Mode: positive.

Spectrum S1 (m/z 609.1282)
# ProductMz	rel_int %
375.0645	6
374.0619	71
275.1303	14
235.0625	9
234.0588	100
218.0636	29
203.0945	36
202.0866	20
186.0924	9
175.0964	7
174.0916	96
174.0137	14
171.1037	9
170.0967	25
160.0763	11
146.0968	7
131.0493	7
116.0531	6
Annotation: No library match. No confident formula. Fragments with one fitting formula: 146.0968 C10H12N+. tR 2277 s.

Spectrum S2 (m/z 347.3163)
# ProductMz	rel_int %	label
213.1458	5
179.9948	1
172.0760	5
151.0969	16	C6H15O4+
133.0864	15
111.1173	1
108.0448	4
107.0709	6	C4H11O3+
97.1017	5	C7H13+
95.0859	2
90.0636	2
89.0604	100
85.1019	20	C6H13+
83.0861	4
73.0655	2
71.0863	25	C5H11+
69.0706	4	C5H9+
57.0708	30	C4H9+
Annotation: [M+H]+ of C20H42O4; a weak lead is 2-[2-(2-tetradecoxyethoxy)ethoxy]ethanol, CCCCCCCCCCCCCCOCCOCCOCCO or something close to it. Class: Organooxygen compounds. tR 2277 s.
Possible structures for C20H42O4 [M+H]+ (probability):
- 2-[2-(2-tetradecoxyethoxy)ethoxy]ethanol, CCCCCCCCCCCCCCOCCOCCOCCO 41%
- other 59%

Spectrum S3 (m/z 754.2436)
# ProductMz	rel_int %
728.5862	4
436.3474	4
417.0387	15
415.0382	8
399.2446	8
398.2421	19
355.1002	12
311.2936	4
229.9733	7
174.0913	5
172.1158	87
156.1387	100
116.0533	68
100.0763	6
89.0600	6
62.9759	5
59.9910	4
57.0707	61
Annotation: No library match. No confident formula. Fragments with one fitting formula: 100.0763 C5H10NO+, 89.0600 C4H9O2+, 57.0707 C4H9+. tR 2277 s.

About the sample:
Source given for the study: environmental samples
Method: amino acid targeted analysis
Material: fracking fluid
Title: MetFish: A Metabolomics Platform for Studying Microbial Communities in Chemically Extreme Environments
